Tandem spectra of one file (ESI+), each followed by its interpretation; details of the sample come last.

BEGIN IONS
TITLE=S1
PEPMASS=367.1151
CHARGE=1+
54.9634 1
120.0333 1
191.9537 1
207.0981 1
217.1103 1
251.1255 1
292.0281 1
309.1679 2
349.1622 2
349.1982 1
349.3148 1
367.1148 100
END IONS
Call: Tentative composition C19H20NaO6+. Observed at 168 s.

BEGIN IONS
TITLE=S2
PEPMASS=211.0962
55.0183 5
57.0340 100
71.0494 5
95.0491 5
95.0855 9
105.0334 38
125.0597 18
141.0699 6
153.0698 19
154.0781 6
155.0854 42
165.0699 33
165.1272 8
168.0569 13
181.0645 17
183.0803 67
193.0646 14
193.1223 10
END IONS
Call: Likely formula C11H14O4 ([M+H]+, ion C11H15O4+). Observed at 171 s.

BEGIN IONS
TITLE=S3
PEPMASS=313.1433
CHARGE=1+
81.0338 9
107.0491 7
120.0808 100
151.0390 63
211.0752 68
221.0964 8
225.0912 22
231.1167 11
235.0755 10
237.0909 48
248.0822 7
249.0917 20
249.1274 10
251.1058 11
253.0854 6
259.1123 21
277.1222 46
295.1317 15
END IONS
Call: Reads as metal adduct ion. Estimated probability 0.50. Observed at 173 s.

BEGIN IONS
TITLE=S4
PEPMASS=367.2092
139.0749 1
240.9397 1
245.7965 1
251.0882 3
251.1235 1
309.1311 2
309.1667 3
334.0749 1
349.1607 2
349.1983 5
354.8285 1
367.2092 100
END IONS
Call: Tentative composition C18H32NaO6+. Estimated probability 0.88. Observed at 174 s.
Annotated peaks: 367.2092 C18H32NaO6+ (precursor); 349.1983 C18H30NaO5+ (loss of H2O); 309.1667 C15H26NaO5+ (loss of C3H6O); 309.1311 C14H22NaO6+ (loss of C4H10); 251.0882 C11H16NaO5+ (loss of C7H16O); 139.0749 C8H11O2+

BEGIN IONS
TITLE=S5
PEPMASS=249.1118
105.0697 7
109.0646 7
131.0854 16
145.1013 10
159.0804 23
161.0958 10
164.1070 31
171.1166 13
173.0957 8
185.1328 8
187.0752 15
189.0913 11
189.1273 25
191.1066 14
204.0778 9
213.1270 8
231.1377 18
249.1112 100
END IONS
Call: The ion is C14H17O4+. Estimated probability 1.00. Observed at 175 s.
Annotated peaks: 249.1112 C14H17O4+ (precursor); 204.0778 C12H12O3+•; 191.1066 C12H15O2+ (loss of C2H2O2); 189.0913 C12H13O2+ (loss of C2H4O2); 187.0752 C12H11O2+ (loss of C2H6O2); 173.0957 C12H13O+ (loss of C2H4O3); 171.1166 C13H15+ (loss of CH2O4); 161.0958 C11H13O+ (loss of C3H4O3); 159.0804 C11H11O+ (loss of C3H6O3); 145.1013 C11H13+ (loss of C3H4O4); 131.0854 C10H11+ (loss of C4H6O4); 109.0646 C7H9O+ (loss of C7H8O3); 105.0697 C8H9+ (loss of C6H8O4)

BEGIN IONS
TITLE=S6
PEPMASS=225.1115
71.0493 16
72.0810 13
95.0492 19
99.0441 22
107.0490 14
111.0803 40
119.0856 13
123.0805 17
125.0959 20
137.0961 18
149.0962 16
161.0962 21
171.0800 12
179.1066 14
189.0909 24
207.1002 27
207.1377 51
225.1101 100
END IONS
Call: Mass differences fit H2O to 207.1002, 2 H2O to 189.0909, CH2O2 to 179.1066, CH2O2 + H2O to 161.0962. Fragments with one fitting formula: 149.0962 C10H13O+, 137.0961 C9H13O+, 125.0959 C8H13O+, 123.0805 C8H11O+, 119.0856 C9H11+, 111.0803 C7H11O+, 107.0490 C7H7O+, 99.0441 C5H7O2+, 95.0492 C6H7O+, 72.0810 C4H10N+, 71.0493 C4H7O+. Observed at 177 s.

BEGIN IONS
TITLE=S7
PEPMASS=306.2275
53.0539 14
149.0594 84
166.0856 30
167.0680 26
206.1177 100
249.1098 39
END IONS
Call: Tentative composition C15H32NO5+. This ion alone may not settle the call. Observed at 177 s.

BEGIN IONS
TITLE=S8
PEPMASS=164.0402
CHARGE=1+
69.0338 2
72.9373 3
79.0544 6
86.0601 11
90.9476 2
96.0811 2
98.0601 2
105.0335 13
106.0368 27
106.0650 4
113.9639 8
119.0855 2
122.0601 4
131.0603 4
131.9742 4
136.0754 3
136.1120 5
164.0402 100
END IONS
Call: Fragments with one fitting formula: 131.0603 C8H7N2+. Observed at 177 s.

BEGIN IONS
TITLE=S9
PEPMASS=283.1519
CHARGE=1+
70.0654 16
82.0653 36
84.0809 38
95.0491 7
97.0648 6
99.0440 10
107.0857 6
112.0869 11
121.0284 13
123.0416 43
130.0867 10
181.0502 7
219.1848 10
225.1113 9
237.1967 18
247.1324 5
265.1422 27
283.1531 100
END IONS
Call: Mass differences fit H2O to 265.1422. Fragments with one fitting formula: 130.0867 C6H12NO2+, 112.0869 C5H10N3+, 107.0857 C8H11+, 99.0440 C5H7O2+, 97.0648 C6H9O+, 84.0809 C5H10N+, 82.0653 C5H8N+, 70.0654 C4H8N+. Observed at 179 s.

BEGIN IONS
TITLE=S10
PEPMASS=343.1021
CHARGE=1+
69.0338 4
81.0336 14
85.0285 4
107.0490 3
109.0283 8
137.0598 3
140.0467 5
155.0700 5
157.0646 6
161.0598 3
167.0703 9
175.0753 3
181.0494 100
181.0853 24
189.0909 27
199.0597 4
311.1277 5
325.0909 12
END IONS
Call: Tentatively COc1cc(C(=O)OCC2OC(O)C(O)C(O)C2O)cc(OC)c1O or a related isomer (C15H20O10, [M+H-H2O]+). Estimated probability 0.50. Observed at 182 s.
Candidates for C15H20O10 [M+H-H2O]+, with the chance of each: 0.32 COc1cc(C(=O)OCC2OC(O)C(O)C(O)C2O)cc(OC)c1O; 0.68 something else
Annotated peaks: 325.0909 C15H17O8+ (loss of H2O); 199.0597 C9H11O5+ (loss of C6H8O4); 189.0909 C12H13O2+ (loss of C3H6O7); 181.0853 C10H13O3+ (loss of C5H6O6); 181.0494 C9H9O4+ (loss of C6H10O5); 167.0703 C9H11O3+ (loss of C6H8O6); 157.0646 C11H9O+ (loss of C4H10O8); 155.0700 C8H11O3+ (loss of C7H8O6); 109.0283 C6H5O2+; 85.0285 C4H5O2+; 81.0336 C5H5O+; 69.0338 C4H5O+

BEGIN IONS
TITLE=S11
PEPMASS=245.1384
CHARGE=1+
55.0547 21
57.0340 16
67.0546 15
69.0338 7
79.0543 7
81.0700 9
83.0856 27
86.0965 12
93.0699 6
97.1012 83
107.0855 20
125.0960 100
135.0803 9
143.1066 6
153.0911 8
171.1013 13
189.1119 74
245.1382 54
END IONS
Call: Mass differences fit C6H10O5 to 83.0856. Fragments with one fitting formula: 171.1013 C9H15O3+, 153.0911 C9H13O2+, 143.1066 C8H15O2+, 125.0960 C8H13O+, 107.0855 C8H11+, 97.1012 C7H13+, 93.0699 C7H9+, 86.0965 C5H12N+, 83.0856 C6H11+, 81.0700 C6H9+, 79.0543 C6H7+, 69.0338 C4H5O+, 67.0546 C5H7+, 57.0340 C3H5O+, 55.0547 C4H7+. Observed at 182 s.

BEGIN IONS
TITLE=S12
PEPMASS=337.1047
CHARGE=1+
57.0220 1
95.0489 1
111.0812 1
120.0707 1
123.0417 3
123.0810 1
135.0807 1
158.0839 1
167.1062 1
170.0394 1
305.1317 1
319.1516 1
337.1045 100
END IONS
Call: Tentative composition C18H18NaO5+. A better scan would help confirm this. Estimated probability 0.70. Observed at 190 s.
Annotated peaks: 337.1045 C18H18NaO5+ (precursor); 167.1062 C10H15O2+ (loss of C8H3NaO3); 135.0807 C9H11O+; 123.0810 C8H11O+; 123.0417 C5H8NaO2+; 111.0812 C7H11O+; 95.0489 C6H7O+

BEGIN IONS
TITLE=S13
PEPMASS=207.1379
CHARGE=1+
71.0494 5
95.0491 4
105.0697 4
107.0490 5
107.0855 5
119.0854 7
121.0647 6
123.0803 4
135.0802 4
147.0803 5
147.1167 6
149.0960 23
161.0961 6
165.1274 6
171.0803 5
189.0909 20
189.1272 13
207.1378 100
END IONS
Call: Likely formula C13H18O2 ([M+H]+, ion C13H19O2+). Estimated probability 0.78. Observed at 190 s.
Candidates for C13H18O2 [M+H]+, with the chance of each: 0.07 4-Oxo-b-ionone, CC(=O)C=CC1=C(C)C(=O)CCC1(C)C; 0.06 CC1=CCC2(O1)C(C)=CC(=O)CC2(C)C; 0.05 3,5,5-trimethyl-4-[(E)-3-oxobut-1-enyl]cyclohex-3-en-1-one, CC(=O)C=CC1=C(C)CC(=O)CC1(C)C; 0.82 something else
Annotated peaks: 207.1378 C13H19O2+ (precursor); 189.1272 C13H17O+ (loss of H2O); 165.1274 C11H17O+ (loss of C2H2O); 161.0961 C11H13O+ (loss of C2H6O); 149.0960 C10H13O+ (loss of C3H6O); 147.1167 C11H15+ (loss of C2H4O2); 147.0803 C10H11O+ (loss of C3H8O); 135.0802 C9H11O+ (loss of C4H8O); 123.0803 C8H11O+ (loss of C5H8O); 121.0647 C8H9O+ (loss of C5H10O); 119.0854 C9H11+ (loss of C4H8O2); 107.0855 C8H11+ (loss of C5H8O2); 107.0490 C7H7O+ (loss of C6H12O); 105.0697 C8H9+ (loss of C5H10O2); 95.0491 C6H7O+ (loss of C7H12O); 71.0494 C4H7O+ (loss of C9H12O)

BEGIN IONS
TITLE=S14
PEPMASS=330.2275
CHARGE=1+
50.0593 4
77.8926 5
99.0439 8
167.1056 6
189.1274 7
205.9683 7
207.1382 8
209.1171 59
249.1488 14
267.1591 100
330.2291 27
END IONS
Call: The ion is C17H32NO5+. Likely class: Fatty Acyls. A better scan would help confirm this. Estimated probability 0.97. Observed at 190 s.
Annotated peaks: 330.2291 C17H32NO5+ (precursor); 267.1591 C15H23O4+ (loss of C2H9NO); 249.1488 C15H21O3+ (loss of C2H11NO2); 167.1056 C10H15O2+ (loss of C7H17NO3); 99.0439 C5H7O2+

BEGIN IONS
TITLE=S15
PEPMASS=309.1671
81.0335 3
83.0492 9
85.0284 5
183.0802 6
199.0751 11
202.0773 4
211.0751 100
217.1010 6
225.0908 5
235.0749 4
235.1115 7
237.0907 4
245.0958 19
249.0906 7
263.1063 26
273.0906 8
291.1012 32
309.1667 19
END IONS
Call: Tentative composition C15H26NaO5+. This ion alone may not settle the call. Much of the strong signal is not assigned to this ion. Observed at 195 s.

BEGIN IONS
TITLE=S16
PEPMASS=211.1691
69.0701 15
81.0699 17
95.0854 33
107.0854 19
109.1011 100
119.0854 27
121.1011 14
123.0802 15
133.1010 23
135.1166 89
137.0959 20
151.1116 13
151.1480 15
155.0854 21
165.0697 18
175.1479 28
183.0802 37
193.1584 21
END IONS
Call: Likely formula C13H22O2 ([M+H]+, ion C13H23O2+). Estimated probability 0.82. Observed at 195 s.
Annotated peaks: 193.1584 C13H21O+ (loss of H2O); 175.1479 C13H19+ (loss of 2 H2O); 151.1480 C11H19+ (loss of C2H4O2); 151.1116 C10H15O+ (loss of C3H8O); 137.0959 C9H13O+ (loss of C4H10O); 135.1166 C10H15+ (loss of C3H8O2); 123.0802 C8H11O+ (loss of C5H12O); 109.1011 C8H13+ (loss of C5H10O2); 107.0854 C8H11+ (loss of C5H12O2); 95.0854 C7H11+ (loss of C6H12O2); 81.0699 C6H9+ (loss of C7H14O2); 69.0701 C5H9+ (loss of C8H14O2)

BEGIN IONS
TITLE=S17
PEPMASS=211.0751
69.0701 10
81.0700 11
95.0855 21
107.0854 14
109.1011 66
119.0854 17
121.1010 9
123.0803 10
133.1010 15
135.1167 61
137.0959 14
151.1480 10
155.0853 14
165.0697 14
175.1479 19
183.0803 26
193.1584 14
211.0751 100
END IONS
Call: Tentative composition C14H11O2+. Observed at 196 s.

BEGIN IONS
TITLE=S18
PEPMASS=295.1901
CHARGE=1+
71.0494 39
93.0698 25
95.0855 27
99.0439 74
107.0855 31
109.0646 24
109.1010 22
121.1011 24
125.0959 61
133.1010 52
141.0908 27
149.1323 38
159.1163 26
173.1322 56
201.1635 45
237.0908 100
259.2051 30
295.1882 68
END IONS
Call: Mass differences fit C6H10O4 to 149.1323. Fragments with one fitting formula: 173.1322 C13H17+, 159.1163 C12H15+, 149.1323 C11H17+, 141.0908 C8H13O2+, 125.0959 C8H13O+, 109.1010 C8H13+, 109.0646 C7H9O+, 107.0855 C8H11+, 99.0439 C5H7O2+, 95.0855 C7H11+, 93.0698 C7H9+, 71.0494 C4H7O+. Observed at 202 s.

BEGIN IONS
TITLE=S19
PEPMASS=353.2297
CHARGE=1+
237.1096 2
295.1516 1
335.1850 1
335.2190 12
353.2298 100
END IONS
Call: Tentative composition C18H34NaO5+. Estimated probability 0.88. Observed at 203 s.
Annotated peaks: 353.2298 C18H34NaO5+ (precursor); 335.2190 C18H32NaO4+ (loss of H2O); 295.1516 C14H24NaO5+ (loss of C4H10); 237.1096 C11H18NaO4+ (loss of C7H16O)

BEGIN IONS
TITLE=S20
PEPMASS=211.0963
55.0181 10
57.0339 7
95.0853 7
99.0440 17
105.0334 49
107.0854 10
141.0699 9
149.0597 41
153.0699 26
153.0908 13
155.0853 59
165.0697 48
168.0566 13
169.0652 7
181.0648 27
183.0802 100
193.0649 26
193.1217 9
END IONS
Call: Tentative composition C11H15O4+. Observed at 204 s.

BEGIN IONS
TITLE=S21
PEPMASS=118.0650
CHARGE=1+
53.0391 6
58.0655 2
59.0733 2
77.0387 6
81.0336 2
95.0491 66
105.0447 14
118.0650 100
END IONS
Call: Tentative composition C8H8N+. Observed at 204 s.

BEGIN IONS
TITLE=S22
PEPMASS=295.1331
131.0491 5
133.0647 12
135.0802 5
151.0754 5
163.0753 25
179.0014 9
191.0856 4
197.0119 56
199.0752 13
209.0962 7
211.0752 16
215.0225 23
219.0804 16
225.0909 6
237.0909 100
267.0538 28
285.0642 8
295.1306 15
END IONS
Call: Likely formula C19H18O3 ([M+H]+, ion C19H19O3+). Estimated probability 0.71. Observed at 205 s.
Candidates for C19H18O3 [M+H]+, with the chance of each: 0.14 O=C1C=CCCc2ccc(O)c(c2)-c2cc(ccc2O)CC1; 0.08 O=C1C=CCCCc2ccc(O)c(c2)-c2cc(ccc2O)C1; 0.03 O=C1C=CCc2ccc(O)c(c2)-c2cc(ccc2O)CCC1; 0.75 something else
Annotated peaks: 295.1306 C19H19O3+ (precursor); 237.0909 C16H13O2+ (loss of C3H6O); 225.0909 C15H13O2+ (loss of C4H6O); 219.0804 C16H11O+ (loss of C3H8O2); 211.0752 C14H11O2+ (loss of C5H8O); 209.0962 C15H13O+ (loss of C4H6O2); 199.0752 C13H11O2+ (loss of C6H8O); 191.0856 C15H11+ (loss of C4H8O3); 163.0753 C10H11O2+ (loss of C9H8O); 151.0754 C9H11O2+ (loss of C10H8O); 135.0802 C9H11O+ (loss of C10H8O2); 133.0647 C9H9O+ (loss of C10H10O2); 131.0491 C9H7O+ (loss of C10H12O2)

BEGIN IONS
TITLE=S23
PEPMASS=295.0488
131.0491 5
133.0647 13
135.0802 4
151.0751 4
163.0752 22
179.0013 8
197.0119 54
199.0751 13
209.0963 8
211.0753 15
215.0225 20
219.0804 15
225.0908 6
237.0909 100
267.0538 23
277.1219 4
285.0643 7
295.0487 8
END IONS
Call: Probably not a sample metabolite as such: calcium adduct ion, CaC12H15O6+. Estimated probability 0.56. Observed at 206 s.

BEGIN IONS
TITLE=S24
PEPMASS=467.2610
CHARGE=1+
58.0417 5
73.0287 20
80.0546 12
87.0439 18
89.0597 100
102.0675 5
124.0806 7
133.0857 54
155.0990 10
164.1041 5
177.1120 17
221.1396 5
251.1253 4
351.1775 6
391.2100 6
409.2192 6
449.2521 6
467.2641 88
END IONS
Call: Tentative composition C23H40NaO8+. Estimated probability 0.62. Observed at 206 s.
Annotated peaks: 467.2641 C23H40NaO8+ (precursor); 449.2521 C23H38NaO7+ (loss of H2O); 409.2192 C20H34NaO7+ (loss of C3H6O); 391.2100 C20H32NaO6+ (loss of C3H8O2); 351.1775 C17H28NaO6+ (loss of C6H12O2); 251.1253 C12H20NaO4+; 177.1120 C8H17O4+; 89.0597 C4H9O2+; 87.0439 C4H7O2+; 73.0287 C3H5O2+

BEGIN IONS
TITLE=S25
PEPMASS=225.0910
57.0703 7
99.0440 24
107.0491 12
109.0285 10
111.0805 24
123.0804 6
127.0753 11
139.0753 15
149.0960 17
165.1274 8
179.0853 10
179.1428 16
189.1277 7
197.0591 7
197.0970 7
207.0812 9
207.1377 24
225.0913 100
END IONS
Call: Likely formula C15H12O2 ([M+H]+, ion C15H13O2+). Observed at 210 s.

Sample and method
Source given for the study: environmental samples
Instrument: Q Exactive
Study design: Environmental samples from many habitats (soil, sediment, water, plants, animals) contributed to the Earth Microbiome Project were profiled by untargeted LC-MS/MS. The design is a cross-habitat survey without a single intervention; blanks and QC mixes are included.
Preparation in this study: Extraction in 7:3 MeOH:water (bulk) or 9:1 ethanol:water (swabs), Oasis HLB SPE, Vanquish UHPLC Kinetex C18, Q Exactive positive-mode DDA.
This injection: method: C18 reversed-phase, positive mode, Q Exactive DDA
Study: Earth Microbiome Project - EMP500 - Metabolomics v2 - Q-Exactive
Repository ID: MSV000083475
